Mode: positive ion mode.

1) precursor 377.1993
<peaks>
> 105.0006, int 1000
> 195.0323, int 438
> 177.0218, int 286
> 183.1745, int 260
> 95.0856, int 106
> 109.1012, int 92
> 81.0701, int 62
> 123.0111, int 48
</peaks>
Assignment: C18H33O6S+; most likely C18H32O6S as [M+H]+. No structure assigned. Retention time: 9.7 min.
Annotated peaks: 81.0701 C6H9+; 95.0856 C7H11+; 105.0006 C3H5O2S+; 109.1012 C8H13+; 123.0111 C3H7O3S+; 177.0218 C6H9O4S+; 183.1745 C12H23O+; 195.0323 C6H11O5S+

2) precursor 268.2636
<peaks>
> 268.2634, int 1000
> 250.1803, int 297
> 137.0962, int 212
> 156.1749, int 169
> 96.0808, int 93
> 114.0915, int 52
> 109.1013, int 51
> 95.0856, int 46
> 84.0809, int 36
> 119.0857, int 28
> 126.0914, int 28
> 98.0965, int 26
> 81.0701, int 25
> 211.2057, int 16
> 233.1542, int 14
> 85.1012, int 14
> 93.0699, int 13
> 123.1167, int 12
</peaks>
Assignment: Composition C17H34NO+; not identified further. A better scan would help confirm this. Retention time: 9.6 min.
Annotated peaks: 81.0701 C6H9+; 84.0809 C5H10N+; 85.1012 C6H13+; 93.0699 C7H9+; 95.0856 C7H11+; 96.0808 C6H10N+; 98.0965 C6H12N+; 109.1013 C8H13+; 114.0915 C6H12NO+; 119.0857 C9H11+; 123.1167 C9H15+; 126.0914 C7H12NO+; 137.0962 C9H13O+; 156.1749 C10H22N+; 211.2057 C14H27O+; 268.2634 C17H34NO+ (precursor)

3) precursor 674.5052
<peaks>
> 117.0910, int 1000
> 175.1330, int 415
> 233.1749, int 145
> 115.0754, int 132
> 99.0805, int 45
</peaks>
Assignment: Likely PPG (11), CC(O)COC(C)COC(C)COC(C)COC(C)COC(C)COC(C)COC(C)COC(C)COC(C)COC(C)CO (C33H68O12, [M+NH4]+). Likely class: Organooxygen compounds. Retention time: 9.6 min.
Structure candidates for C33H68O12 [M+NH4]+, most likely first: PPG (11), CC(O)COC(C)COC(C)COC(C)COC(C)COC(C)COC(C)COC(C)COC(C)COC(C)COC(C)CO, p=0.71; not listed, p=0.29
Annotated peaks: 99.0805 C6H11O+; 115.0754 C6H11O2+; 117.0910 C6H13O2+; 175.1330 C9H19O3+; 233.1749 C12H25O4+

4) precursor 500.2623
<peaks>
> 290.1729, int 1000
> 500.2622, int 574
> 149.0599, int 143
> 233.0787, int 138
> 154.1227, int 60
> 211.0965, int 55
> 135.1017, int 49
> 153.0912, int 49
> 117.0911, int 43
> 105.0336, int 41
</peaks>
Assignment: Tentative composition C26H39NNaO7+. The call may need more than this one scan. Retention time: 9.8 min.
Annotated peaks: 105.0336 C7H5O+; 117.0911 C6H13O2+; 135.1017 C6H15O3+; 149.0599 C9H9O2+; 153.0912 C9H13O2+; 154.1227 C9H16NO+; 211.0965 C11H15O4+; 233.0787 C11H14NaO4+; 290.1729 C15H25NNaO3+; 500.2622 C26H39NNaO7+ (precursor)

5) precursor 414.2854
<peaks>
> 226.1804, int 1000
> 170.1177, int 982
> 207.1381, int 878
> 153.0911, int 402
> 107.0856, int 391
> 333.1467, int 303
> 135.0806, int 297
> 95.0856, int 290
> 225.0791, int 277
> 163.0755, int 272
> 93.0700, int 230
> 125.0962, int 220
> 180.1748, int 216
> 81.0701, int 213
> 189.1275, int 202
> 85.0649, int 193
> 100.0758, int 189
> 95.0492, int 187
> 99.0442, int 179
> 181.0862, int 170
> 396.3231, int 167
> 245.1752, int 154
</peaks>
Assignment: Tentative composition C22H40NO6+. A better scan would help confirm this. Retention time: 9.6 min.
Annotated peaks: 81.0701 C6H9+; 85.0649 C5H9O+; 93.0700 C7H9+; 95.0492 C6H7O+; 95.0856 C7H11+; 99.0442 C5H7O2+; 107.0856 C8H11+; 125.0962 C8H13O+; 135.0806 C9H11O+; 153.0911 C9H13O2+; 163.0755 C10H11O2+; 170.1177 C9H16NO2+; 180.1748 C12H22N+; 181.0862 C10H13O3+; 189.1275 C13H17O+; 207.1381 C13H19O2+; 226.1804 C13H24NO2+; 245.1752 C13H25O4+

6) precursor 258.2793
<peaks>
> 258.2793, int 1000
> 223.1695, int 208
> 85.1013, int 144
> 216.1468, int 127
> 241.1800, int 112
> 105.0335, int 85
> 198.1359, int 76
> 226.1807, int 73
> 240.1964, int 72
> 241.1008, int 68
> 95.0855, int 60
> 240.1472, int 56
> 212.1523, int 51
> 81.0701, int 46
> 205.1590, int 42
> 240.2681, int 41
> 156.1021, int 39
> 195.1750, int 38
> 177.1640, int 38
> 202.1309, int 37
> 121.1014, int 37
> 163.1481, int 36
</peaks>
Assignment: Tentative composition C16H36NO+. Retention time: 9.6 min.

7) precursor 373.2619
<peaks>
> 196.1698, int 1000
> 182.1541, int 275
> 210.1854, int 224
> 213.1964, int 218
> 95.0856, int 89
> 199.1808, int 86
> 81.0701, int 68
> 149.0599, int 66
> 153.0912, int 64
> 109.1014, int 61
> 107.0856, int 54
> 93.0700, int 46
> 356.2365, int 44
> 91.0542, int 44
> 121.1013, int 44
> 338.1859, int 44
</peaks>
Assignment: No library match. Candidate ion formulas, none certain: C20H38ClN2O2+ 0.11. Fragments with one fitting formula: 153.0912 C9H13O2+, 109.1014 C8H13+, 107.0856 C8H11+, 95.0856 C7H11+, 81.0701 C6H9+. Retention time: 9.8 min.

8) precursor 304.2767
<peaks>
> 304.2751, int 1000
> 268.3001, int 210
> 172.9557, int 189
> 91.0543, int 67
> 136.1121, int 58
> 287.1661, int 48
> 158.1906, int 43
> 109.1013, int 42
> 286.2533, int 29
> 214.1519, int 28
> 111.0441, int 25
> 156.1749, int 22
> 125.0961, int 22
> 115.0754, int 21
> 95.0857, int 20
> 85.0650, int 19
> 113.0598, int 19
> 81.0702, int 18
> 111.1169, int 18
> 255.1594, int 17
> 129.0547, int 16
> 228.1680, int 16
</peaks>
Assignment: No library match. No confident formula. Mass differences fit HCl to 268.3001. Fragments with one fitting formula: 158.1906 C10H24N+, 156.1749 C10H22N+, 136.1121 C9H14N+, 111.1169 C8H15+, 109.1013 C8H13+, 95.0857 C7H11+, 91.0543 C7H7+, 85.0650 C5H9O+, 81.0702 C6H9+. Commonly read as 91.0543 (benzyl or tropylium), though other structures fit. Retention time: 9.6 min.

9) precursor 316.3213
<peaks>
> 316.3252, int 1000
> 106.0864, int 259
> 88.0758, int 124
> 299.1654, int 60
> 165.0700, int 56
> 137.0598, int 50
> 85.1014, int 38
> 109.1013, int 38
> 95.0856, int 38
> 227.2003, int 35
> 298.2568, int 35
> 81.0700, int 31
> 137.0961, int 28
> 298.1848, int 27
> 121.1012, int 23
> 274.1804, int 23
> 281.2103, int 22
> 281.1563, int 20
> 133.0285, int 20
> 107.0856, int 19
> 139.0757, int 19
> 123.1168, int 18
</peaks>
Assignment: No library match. Candidate ion formulas, none certain: C19H42NO2+ 0.47. Fragments with one fitting formula: 109.1013 C8H13+, 107.0856 C8H11+, 106.0864 C4H12NO2+, 95.0856 C7H11+, 88.0758 C4H10NO+, 85.1014 C6H13+, 81.0700 C6H9+. Retention time: 9.6 min.

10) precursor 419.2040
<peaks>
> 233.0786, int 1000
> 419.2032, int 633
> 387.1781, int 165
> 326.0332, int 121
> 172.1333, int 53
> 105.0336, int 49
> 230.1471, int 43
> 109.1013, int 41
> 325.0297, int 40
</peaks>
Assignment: C21H32NaO7+; most likely C21H32O7 as [M+Na]+. No structure assigned. Retention time: 9.7 min.
Annotated peaks: 105.0336 C7H5O+; 109.1013 C8H13+; 233.0786 C11H14NaO4+; 387.1781 C20H28NaO6+; 419.2032 C21H32NaO7+ (precursor)

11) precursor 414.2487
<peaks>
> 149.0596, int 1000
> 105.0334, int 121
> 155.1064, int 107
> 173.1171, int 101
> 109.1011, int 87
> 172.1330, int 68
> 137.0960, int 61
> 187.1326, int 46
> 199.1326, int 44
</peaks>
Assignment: C21H36NO7+; most likely C21H32O7 as [M+NH4]+. No structure assigned. Retention time: 9.7 min.
Annotated peaks: 105.0334 C7H5O+; 109.1011 C8H13+; 137.0960 C9H13O+; 149.0596 C9H9O2+; 155.1064 C9H15O2+; 172.1330 C9H18NO2+; 173.1171 C9H17O3+; 187.1326 C10H19O3+; 199.1326 C11H19O3+

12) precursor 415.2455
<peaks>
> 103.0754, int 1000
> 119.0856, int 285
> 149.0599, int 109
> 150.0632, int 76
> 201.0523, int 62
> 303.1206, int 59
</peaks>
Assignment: Likely bis(2-butoxyethyl) 2-(3-hydroxybutoxy)ethyl phosphate, CCCCOCCOP(=O)(OCCOCCCC)OCCOCCC(C)O or a close isomer (C18H39O8P, [M+H]+). Likely class: Organic phosphoric acids and derivatives. A better scan would help confirm this. Retention time: 9.7 min.
Annotated peaks: 103.0754 C5H11O2+; 119.0856 C9H11+; 149.0599 C9H9O2+; 201.0523 C5H14O6P+; 303.1206 C10H24O8P+

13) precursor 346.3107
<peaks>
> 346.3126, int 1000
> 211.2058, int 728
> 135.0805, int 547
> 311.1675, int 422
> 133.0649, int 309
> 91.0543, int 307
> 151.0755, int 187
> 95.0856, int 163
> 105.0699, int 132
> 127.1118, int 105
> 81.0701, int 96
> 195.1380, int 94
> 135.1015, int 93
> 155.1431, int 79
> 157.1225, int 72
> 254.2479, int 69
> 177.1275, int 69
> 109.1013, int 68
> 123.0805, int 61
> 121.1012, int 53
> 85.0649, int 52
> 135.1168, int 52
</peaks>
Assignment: Tentative composition C23H40NO+. Retention time: 9.6 min.
Annotated peaks: 81.0701 C6H9+; 85.0649 C5H9O+; 91.0543 C7H7+; 95.0856 C7H11+; 105.0699 C8H9+; 109.1013 C8H13+; 121.1012 C9H13+; 123.0805 C8H11O+; 127.1118 C8H15O+; 133.0649 C9H9O+; 135.0805 C9H11O+; 135.1168 C10H15+; 155.1431 C10H19O+; 177.1275 C12H17O+; 211.2058 C14H27O+; 254.2479 C16H32NO+; 346.3126 C23H40NO+ (precursor)

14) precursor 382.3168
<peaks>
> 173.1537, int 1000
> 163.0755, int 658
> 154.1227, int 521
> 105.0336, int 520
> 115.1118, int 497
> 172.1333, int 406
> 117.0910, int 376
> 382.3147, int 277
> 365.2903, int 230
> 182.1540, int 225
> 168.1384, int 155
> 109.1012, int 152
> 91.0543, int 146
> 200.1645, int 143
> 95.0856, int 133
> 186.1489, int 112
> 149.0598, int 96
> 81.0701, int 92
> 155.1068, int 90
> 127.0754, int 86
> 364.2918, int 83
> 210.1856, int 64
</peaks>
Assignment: Tentative composition C19H44NO6+. Retention time: 9.8 min.
Annotated peaks: 81.0701 C6H9+; 91.0543 C7H7+; 95.0856 C7H11+; 105.0336 C7H5O+; 109.1012 C8H13+; 115.1118 C7H15O+; 117.0910 C6H13O2+; 127.0754 C7H11O2+; 154.1227 C9H16NO+; 155.1068 C9H15O2+; 168.1384 C10H18NO+; 172.1333 C9H18NO2+; 173.1537 C10H21O2+; 182.1540 C11H20NO+; 186.1489 C10H20NO2+; 200.1645 C11H22NO2+; 210.1856 C13H24NO+; 365.2903 C19H41O6+; 382.3147 C19H44NO6+ (precursor)

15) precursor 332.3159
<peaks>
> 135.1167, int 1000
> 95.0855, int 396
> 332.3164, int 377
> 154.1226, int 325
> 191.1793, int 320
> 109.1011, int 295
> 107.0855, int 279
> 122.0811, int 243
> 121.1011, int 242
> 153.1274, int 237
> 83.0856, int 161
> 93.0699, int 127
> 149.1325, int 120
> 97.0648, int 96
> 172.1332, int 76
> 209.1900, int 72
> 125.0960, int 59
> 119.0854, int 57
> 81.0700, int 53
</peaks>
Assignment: Tentative composition C19H42NO3+. A better scan would help confirm this. Retention time: 9.7 min.
Annotated peaks: 81.0700 C6H9+; 83.0856 C6H11+; 93.0699 C7H9+; 95.0855 C7H11+; 97.0648 C6H9O+; 107.0855 C8H11+; 109.1011 C8H13+; 119.0854 C9H11+; 121.1011 C9H13+; 122.0811 C4H12NO3+; 125.0960 C8H13O+; 135.1167 C10H15+; 149.1325 C11H17+; 153.1274 C10H17O+; 154.1226 C9H16NO+; 172.1332 C9H18NO2+; 332.3164 C19H42NO3+ (precursor)

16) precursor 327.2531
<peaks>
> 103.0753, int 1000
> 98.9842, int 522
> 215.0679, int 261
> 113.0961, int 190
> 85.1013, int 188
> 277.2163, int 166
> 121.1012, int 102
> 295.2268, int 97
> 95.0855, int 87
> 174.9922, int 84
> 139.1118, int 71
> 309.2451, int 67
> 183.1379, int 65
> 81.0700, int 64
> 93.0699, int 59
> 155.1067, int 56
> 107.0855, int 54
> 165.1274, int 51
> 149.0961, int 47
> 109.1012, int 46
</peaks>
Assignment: C19H35O4+; most likely C19H34O4 as [M+H]+. No structure assigned. Retention time: 9.7 min.
Annotated peaks: 81.0700 C6H9+; 85.1013 C6H13+; 93.0699 C7H9+; 95.0855 C7H11+; 103.0753 C5H11O2+; 107.0855 C8H11+; 109.1012 C8H13+; 113.0961 C7H13O+; 121.1012 C9H13+; 139.1118 C9H15O+; 149.0961 C10H13O+; 155.1067 C9H15O2+; 165.1274 C11H17O+; 183.1379 C11H19O2+; 277.2163 C18H29O2+; 295.2268 C18H31O3+

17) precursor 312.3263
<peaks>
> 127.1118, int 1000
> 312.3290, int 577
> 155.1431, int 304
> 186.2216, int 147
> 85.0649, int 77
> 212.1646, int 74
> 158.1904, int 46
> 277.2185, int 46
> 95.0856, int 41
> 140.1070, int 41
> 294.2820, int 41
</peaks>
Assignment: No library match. Candidate ion formulas, none certain: C20H42NO+ 0.76. Top candidate: [M+H]+ of C20H41NO. Assuming C20H42NO+: fragment formulas: 186.2216 C12H28N+, 158.1904 C10H24N+, 155.1431 C10H19O+, 127.1118 C8H15O+, 95.0856 C7H11+, 85.0649 C5H9O+. Retention time: 9.5 min.

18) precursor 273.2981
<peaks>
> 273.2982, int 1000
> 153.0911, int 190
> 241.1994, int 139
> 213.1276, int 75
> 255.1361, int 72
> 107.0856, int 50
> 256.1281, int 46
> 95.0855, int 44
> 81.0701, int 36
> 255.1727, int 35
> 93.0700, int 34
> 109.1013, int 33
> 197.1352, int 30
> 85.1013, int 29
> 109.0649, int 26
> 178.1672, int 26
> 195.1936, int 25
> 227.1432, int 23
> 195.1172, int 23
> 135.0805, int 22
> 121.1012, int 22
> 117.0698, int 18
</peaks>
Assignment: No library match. No confident formula. Retention time: 9.7 min.

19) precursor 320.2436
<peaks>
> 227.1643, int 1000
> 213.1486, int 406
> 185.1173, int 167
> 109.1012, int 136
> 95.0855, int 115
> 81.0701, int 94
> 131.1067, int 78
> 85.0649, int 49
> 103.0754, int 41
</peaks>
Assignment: Tentative composition C16H34NO5+. This ion alone may not settle the call. Retention time: 9.7 min.
Annotated peaks: 81.0701 C6H9+; 85.0649 C5H9O+; 95.0855 C7H11+; 103.0754 C5H11O2+; 109.1012 C8H13+; 131.1067 C7H15O2+; 227.1643 C13H23O3+

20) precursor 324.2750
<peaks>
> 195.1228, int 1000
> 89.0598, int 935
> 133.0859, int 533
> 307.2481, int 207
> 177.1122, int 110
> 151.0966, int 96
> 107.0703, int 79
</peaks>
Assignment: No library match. No confident formula. Mass differences fit NH3 to 307.2481. Fragments with one fitting formula: 151.0966 C6H15O4+, 107.0703 C4H11O3+, 89.0598 C4H9O2+. Commonly read as 89.0598 (polyethylene glycol unit), though other structures fit. Retention time: 9.6 min.

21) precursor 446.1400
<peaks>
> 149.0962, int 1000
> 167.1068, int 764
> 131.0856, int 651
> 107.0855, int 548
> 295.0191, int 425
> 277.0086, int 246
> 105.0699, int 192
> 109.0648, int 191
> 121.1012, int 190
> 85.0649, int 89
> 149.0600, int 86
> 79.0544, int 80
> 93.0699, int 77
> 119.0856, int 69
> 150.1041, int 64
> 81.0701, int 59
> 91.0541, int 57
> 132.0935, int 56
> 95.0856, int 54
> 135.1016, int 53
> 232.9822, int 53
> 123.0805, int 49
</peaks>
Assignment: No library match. Candidate ion formulas, none certain: C26H21FNO5+ 0.14; C29H20NO4+ 0.09. Fragments with one fitting formula: 167.1068 C10H15O2+, 149.0962 C10H13O+, 135.1016 C6H15O3+, 131.0856 C10H11+, 121.1012 C9H13+, 119.0856 C9H11+, 109.0648 C7H9O+, 107.0855 C8H11+, 105.0699 C8H9+, 95.0856 C7H11+, 93.0699 C7H9+, 91.0541 C7H7+, 85.0649 C5H9O+, 81.0701 C6H9+, 79.0544 C6H7+. Retention time: 9.7 min.

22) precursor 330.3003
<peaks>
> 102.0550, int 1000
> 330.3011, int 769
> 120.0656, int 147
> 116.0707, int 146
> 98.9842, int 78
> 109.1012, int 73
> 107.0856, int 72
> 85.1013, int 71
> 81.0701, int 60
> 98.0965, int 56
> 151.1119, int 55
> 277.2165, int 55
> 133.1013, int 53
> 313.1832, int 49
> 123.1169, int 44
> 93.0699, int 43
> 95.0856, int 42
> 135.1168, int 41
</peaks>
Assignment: Tentatively CCCCCCCCCCCCCCCNC(C(=O)O)C(C)O or a related isomer (C19H39NO3, [M+H]+). Retention time: 9.7 min.
Structure candidates for C19H39NO3 [M+H]+, most likely first: CCCCCCCCCCCCCCCNC(C(=O)O)C(C)O, p=0.51; not listed, p=0.49
Annotated peaks: 81.0701 C6H9+; 85.1013 C6H13+; 93.0699 C7H9+; 95.0856 C7H11+; 98.0965 C6H12N+; 102.0550 C4H8NO2+; 107.0856 C8H11+; 109.1012 C8H13+; 116.0707 C5H10NO2+; 120.0656 C4H10NO3+; 123.1169 C9H15+; 133.1013 C10H13+; 135.1168 C10H15+; 151.1119 C10H15O+; 330.3011 C19H40NO3+ (precursor)

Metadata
Source given for the study: environmental samples
Acquired on: Q Exactive
Study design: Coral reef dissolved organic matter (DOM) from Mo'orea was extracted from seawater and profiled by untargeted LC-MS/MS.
Material: seawater DOM (PPL extract)
Setting: coral reef, Mo'orea
Method: Q Exactive LC-MS/MS, PPL extract
Data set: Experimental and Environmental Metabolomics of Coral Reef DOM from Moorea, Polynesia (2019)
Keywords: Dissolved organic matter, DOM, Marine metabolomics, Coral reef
